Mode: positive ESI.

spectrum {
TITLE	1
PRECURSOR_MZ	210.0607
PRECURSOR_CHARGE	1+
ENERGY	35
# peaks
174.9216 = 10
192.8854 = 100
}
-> Reads as inorganic or metal-containing ion. A better scan would help confirm this. (p = 0.78). tR 532 s.

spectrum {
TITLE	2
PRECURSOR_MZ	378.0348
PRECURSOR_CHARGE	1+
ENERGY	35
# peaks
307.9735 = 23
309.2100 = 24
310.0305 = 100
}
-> Reads as inorganic or metal-containing ion. A better scan would help confirm this. (p = 0.78). tR 533 s.

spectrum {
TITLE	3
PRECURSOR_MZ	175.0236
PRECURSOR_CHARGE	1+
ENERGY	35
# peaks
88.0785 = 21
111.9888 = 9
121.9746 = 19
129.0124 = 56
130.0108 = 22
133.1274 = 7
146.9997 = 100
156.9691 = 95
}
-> Reads as inorganic or metal-containing ion. A better scan would help confirm this. (p = 0.78). tR 535 s.

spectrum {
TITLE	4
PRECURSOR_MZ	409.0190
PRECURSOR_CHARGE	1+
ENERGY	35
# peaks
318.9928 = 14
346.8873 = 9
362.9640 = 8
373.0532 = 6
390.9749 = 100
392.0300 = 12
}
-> Reads as inorganic or metal-containing ion. A better scan would help confirm this. (p = 0.78). tR 534 s.

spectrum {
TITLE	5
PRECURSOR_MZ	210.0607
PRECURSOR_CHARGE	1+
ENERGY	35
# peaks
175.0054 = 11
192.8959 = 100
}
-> Reads as inorganic or metal-containing ion. A better scan would help confirm this. (p = 0.78). tR 536 s.

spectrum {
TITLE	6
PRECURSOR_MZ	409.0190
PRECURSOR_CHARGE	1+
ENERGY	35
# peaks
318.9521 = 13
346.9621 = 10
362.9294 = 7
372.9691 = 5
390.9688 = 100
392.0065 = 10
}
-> Reads as inorganic or metal-containing ion. A better scan would help confirm this. (p = 0.78). tR 530 s.

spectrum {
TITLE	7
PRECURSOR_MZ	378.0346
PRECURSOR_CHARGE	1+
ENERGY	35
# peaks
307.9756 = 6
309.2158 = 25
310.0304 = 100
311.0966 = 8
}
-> Reads as inorganic or metal-containing ion. A better scan would help confirm this. (p = 0.78). tR 531 s.

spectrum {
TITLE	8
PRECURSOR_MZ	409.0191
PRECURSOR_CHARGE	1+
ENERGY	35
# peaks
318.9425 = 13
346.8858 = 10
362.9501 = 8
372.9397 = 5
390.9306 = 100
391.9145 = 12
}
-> Reads as inorganic or metal-containing ion. (p = 0.80). tR 532 s.

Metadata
Listed for the study as a whole: Jatropha curcas, blank sample
Mass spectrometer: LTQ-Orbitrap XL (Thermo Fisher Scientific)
Run details: dev stage: stage 2; tissue: fruit; isolate: KDRI2022_SE15_JC0002
Data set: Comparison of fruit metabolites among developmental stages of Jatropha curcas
